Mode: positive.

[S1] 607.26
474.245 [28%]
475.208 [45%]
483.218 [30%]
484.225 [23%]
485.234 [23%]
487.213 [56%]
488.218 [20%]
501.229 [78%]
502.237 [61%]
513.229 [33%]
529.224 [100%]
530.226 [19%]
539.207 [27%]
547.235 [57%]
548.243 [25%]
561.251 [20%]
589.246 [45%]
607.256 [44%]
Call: No annotation. Retention time: 7.4 min.

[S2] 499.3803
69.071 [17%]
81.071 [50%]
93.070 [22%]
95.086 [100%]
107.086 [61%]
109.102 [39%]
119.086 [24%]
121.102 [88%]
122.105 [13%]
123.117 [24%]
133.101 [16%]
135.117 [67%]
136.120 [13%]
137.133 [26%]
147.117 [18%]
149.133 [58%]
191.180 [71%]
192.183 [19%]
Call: Low-mass fragments fit 149.133 C11H17+, 137.133 C10H17+, 119.086 C9H11+, 109.102 C8H13+, 107.086 C8H11+, 95.086 C7H11+, 93.070 C7H9+, 81.071 C6H9+, 69.071 C5H9+. Retention time: 7.5 min.

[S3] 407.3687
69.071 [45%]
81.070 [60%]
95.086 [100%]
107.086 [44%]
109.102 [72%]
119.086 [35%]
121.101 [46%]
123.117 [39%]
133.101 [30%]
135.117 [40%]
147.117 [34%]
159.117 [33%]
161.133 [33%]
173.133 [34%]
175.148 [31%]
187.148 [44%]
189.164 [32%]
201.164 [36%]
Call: Low-mass fragments fit 173.133 C13H17+, 161.133 C12H17+, 119.086 C9H11+, 109.102 C8H13+, 107.086 C8H11+, 95.086 C7H11+, 81.070 C6H9+, 69.071 C5H9+. Retention time: 7.5 min.

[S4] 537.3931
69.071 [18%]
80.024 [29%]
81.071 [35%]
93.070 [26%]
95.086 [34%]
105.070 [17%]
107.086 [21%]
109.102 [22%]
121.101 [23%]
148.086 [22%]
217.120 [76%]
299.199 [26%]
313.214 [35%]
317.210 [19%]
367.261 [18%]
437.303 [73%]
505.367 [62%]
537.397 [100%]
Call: Low-mass fragments fit 109.102 C8H13+, 107.086 C8H11+, 105.070 C8H9+, 95.086 C7H11+, 93.070 C7H9+, 81.071 C6H9+, 80.024 C3H2N3+, 69.071 C5H9+. Retention time: 7.5 min.

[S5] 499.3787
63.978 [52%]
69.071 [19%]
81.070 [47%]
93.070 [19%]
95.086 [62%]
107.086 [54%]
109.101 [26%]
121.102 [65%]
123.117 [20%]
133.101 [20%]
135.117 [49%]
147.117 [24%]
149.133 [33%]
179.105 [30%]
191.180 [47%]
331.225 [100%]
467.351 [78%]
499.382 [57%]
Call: Low-mass fragments fit 149.133 C11H17+, 109.101 C8H13+, 107.086 C8H11+, 95.086 C7H11+, 93.070 C7H9+, 81.070 C6H9+, 69.071 C5H9+. Retention time: 7.5 min.

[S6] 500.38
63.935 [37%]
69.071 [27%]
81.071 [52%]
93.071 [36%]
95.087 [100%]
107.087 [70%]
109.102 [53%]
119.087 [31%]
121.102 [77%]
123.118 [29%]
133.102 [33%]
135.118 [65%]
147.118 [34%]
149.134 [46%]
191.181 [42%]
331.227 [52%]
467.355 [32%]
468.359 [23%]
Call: Ion formula C32H51O4+; adduct and structure open. What was isolated is the M+1 isotope of that ion. Retention time: 7.5 min.

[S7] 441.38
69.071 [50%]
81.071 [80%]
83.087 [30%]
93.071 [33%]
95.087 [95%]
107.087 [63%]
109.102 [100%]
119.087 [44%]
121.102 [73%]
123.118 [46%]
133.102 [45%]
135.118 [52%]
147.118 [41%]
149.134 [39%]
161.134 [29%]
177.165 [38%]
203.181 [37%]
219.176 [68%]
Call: Low-mass fragments fit 161.134 C12H17+. Retention time: 7.5 min.

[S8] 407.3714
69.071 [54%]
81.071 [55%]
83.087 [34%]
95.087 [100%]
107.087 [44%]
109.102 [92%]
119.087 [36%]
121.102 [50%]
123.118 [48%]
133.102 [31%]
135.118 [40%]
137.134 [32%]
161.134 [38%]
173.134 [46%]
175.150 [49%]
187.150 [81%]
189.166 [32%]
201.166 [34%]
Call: Unassigned. Retention time: 7.5 min.

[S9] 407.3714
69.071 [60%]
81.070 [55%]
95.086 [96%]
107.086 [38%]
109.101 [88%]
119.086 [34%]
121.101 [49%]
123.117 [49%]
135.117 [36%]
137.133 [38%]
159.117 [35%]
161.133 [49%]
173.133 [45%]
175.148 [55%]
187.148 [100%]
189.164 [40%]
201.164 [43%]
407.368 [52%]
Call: Low-mass fragments fit 173.133 C13H17+, 161.133 C12H17+, 137.133 C10H17+, 119.086 C9H11+, 109.101 C8H13+, 107.086 C8H11+, 95.086 C7H11+, 81.070 C6H9+, 69.071 C5H9+. Retention time: 7.5 min.

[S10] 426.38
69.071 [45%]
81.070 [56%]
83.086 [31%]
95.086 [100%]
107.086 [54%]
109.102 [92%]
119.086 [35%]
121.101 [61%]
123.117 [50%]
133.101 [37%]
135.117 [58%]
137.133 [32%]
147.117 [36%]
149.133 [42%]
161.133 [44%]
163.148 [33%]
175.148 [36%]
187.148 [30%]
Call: Low-mass fragments fit 163.148 C12H19+, 161.133 C12H17+, 149.133 C11H17+, 137.133 C10H17+, 119.086 C9H11+, 109.102 C8H13+, 107.086 C8H11+, 95.086 C7H11+, 83.086 C6H11+, 81.070 C6H9+, 69.071 C5H9+. Retention time: 7.5 min.

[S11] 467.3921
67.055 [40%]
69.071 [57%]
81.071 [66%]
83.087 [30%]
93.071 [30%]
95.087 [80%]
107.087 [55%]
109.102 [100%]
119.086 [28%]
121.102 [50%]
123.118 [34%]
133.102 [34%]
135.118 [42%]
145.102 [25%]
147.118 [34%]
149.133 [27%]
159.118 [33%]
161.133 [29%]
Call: Low-mass fragments fit 161.133 C12H17+, 149.133 C11H17+, 119.086 C9H11+, 109.102 C8H13+, 107.087 C8H11+, 95.087 C7H11+, 93.071 C7H9+, 83.087 C6H11+, 81.071 C6H9+, 69.071 C5H9+, 67.055 C5H7+. Retention time: 7.6 min.

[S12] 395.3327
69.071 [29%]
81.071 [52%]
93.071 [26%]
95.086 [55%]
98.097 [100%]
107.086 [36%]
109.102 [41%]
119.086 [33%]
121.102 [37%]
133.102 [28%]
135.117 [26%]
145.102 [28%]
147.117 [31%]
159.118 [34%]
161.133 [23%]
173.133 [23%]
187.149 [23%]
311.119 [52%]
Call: Low-mass fragments fit 173.133 C13H17+, 161.133 C12H17+, 119.086 C9H11+, 109.102 C8H13+, 107.086 C8H11+, 98.097 C6H12N+, 95.086 C7H11+, 93.071 C7H9+, 81.071 C6H9+, 69.071 C5H9+. Retention time: 7.6 min.

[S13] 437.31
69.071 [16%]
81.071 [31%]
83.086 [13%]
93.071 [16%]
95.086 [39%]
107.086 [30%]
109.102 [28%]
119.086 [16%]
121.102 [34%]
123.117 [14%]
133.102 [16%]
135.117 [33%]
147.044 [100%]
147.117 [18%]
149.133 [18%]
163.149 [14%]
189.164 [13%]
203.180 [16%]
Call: Low-mass fragments fit 163.149 C12H19+, 149.133 C11H17+, 119.086 C9H11+, 109.102 C8H13+, 107.086 C8H11+, 95.086 C7H11+, 93.071 C7H9+, 83.086 C6H11+, 81.071 C6H9+, 69.071 C5H9+. Retention time: 7.6 min.

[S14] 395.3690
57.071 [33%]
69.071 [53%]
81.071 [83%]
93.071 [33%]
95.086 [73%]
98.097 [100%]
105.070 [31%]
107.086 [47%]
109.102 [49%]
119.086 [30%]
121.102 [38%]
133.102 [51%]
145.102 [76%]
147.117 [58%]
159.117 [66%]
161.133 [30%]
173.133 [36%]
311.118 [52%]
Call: Low-mass fragments fit 173.133 C13H17+, 161.133 C12H17+, 119.086 C9H11+, 109.102 C8H13+, 107.086 C8H11+, 105.070 C8H9+, 98.097 C6H12N+, 95.086 C7H11+, 93.071 C7H9+, 81.071 C6H9+, 69.071 C5H9+, 57.071 C4H9+. Retention time: 7.6 min.

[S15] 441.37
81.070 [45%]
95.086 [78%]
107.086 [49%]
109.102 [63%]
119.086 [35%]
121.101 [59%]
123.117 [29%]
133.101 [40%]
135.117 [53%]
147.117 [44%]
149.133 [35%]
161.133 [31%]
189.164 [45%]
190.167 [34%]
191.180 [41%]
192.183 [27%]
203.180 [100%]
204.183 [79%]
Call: Low-mass fragments fit 161.133 C12H17+, 149.133 C11H17+, 119.086 C9H11+, 109.102 C8H13+, 107.086 C8H11+, 95.086 C7H11+, 81.070 C6H9+. Retention time: 7.6 min.

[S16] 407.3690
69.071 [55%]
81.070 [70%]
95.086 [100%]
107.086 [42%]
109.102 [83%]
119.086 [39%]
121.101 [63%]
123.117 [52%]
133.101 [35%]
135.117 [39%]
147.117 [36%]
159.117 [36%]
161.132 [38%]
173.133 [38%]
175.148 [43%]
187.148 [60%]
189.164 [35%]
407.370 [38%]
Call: Low-mass fragments fit 173.133 C13H17+, 161.132 C12H17+, 119.086 C9H11+, 109.102 C8H13+, 107.086 C8H11+, 95.086 C7H11+, 81.070 C6H9+, 69.071 C5H9+. Retention time: 7.6 min.

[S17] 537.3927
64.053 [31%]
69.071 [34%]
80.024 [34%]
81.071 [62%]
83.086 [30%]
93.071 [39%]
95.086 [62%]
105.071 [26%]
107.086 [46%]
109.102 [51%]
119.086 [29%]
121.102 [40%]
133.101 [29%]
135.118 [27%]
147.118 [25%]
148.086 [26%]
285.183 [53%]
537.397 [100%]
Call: Low-mass fragments fit 148.086 C8H10N3+, 119.086 C9H11+, 109.102 C8H13+, 107.086 C8H11+, 105.071 C8H9+, 95.086 C7H11+, 93.071 C7H9+, 83.086 C6H11+, 81.071 C6H9+, 80.024 C3H2N3+, 69.071 C5H9+. Retention time: 7.6 min.

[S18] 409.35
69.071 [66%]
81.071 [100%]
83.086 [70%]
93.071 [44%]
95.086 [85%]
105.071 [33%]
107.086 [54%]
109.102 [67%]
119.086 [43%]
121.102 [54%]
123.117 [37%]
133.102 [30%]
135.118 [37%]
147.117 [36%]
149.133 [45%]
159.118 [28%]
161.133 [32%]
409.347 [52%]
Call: Low-mass fragments fit 161.133 C12H17+, 149.133 C11H17+, 119.086 C9H11+, 109.102 C8H13+, 107.086 C8H11+, 105.071 C8H9+, 95.086 C7H11+, 93.071 C7H9+, 83.086 C6H11+, 81.071 C6H9+, 69.071 C5H9+. Retention time: 7.6 min.

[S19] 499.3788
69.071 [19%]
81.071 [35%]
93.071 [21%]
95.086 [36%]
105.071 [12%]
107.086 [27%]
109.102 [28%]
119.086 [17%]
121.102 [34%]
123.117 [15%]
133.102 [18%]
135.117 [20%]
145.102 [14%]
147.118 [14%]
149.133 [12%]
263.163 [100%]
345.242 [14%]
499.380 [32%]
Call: Low-mass fragments fit 149.133 C11H17+, 119.086 C9H11+, 109.102 C8H13+, 107.086 C8H11+, 105.071 C8H9+, 95.086 C7H11+, 93.071 C7H9+, 81.071 C6H9+, 69.071 C5H9+. Retention time: 7.6 min.

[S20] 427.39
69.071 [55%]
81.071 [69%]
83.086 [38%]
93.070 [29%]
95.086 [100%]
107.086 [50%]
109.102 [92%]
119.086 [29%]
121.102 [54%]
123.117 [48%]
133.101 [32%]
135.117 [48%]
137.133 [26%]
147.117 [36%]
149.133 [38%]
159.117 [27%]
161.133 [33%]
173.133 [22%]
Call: Low-mass fragments fit 173.133 C13H17+, 161.133 C12H17+, 149.133 C11H17+, 137.133 C10H17+, 119.086 C9H11+, 109.102 C8H13+, 107.086 C8H11+, 95.086 C7H11+, 93.070 C7H9+, 83.086 C6H11+, 81.071 C6H9+, 69.071 C5H9+. Retention time: 7.6 min.

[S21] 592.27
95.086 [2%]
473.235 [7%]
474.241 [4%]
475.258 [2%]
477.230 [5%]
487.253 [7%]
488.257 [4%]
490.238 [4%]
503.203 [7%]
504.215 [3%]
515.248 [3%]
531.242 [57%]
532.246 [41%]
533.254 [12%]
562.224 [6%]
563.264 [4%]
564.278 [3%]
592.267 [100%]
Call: Not annotated. Retention time: 7.6 min.

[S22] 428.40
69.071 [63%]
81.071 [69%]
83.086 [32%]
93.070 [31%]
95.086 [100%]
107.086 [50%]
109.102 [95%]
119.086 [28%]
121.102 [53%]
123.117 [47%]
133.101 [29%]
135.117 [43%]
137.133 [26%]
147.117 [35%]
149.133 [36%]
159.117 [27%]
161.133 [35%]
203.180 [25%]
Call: Low-mass fragments fit 161.133 C12H17+, 149.133 C11H17+, 137.133 C10H17+, 119.086 C9H11+, 109.102 C8H13+, 107.086 C8H11+, 95.086 C7H11+, 93.070 C7H9+, 83.086 C6H11+, 81.071 C6H9+, 69.071 C5H9+. Retention time: 7.6 min.

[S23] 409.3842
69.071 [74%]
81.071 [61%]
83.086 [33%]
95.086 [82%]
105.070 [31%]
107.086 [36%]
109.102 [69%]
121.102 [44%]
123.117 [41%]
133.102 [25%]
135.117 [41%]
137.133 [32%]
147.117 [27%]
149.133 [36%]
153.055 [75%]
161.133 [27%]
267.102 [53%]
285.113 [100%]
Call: Low-mass fragments fit 161.133 C12H17+, 149.133 C11H17+, 137.133 C10H17+, 109.102 C8H13+, 107.086 C8H11+, 105.070 C8H9+, 95.086 C7H11+, 83.086 C6H11+, 81.071 C6H9+, 69.071 C5H9+. Retention time: 7.6 min.

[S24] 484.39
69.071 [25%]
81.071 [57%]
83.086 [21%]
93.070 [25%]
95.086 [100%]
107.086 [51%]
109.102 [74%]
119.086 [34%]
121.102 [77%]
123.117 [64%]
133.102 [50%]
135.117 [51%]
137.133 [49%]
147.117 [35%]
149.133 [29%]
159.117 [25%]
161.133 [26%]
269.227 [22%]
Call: C32H51O3+; most likely C32H50O3 as [M+H]+. No structure assigned. What was isolated is the M+1 isotope of that ion. (p = 0.78). Retention time: 7.7 min.

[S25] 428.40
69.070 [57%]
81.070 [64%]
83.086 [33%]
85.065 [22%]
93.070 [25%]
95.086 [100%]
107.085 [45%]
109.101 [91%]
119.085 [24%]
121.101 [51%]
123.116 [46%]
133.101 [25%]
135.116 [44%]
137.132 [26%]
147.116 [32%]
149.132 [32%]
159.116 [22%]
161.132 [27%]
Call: Low-mass fragments fit 149.132 C11H17+, 137.132 C10H17+, 119.085 C9H11+, 109.101 C8H13+, 107.085 C8H11+, 95.086 C7H11+, 93.070 C7H9+, 83.086 C6H11+, 81.070 C6H9+, 69.070 C5H9+. Retention time: 7.7 min.

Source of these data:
Organism: Euphorbiaceae
MS platform: Q-Exactive Plus
Preparation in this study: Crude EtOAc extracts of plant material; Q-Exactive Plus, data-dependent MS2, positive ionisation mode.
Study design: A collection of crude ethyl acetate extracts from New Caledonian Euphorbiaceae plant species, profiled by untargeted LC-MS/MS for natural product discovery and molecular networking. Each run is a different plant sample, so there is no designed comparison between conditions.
Material: plant crude extract
Extract: ethyl acetate
Setting: New Caledonia
Method: Q-Exactive Plus, ddMS2, positive mode
Study: New Caledonian Euphorbiaceae part1
Keywords: euphorbiaceae, new-caledonia
Accession: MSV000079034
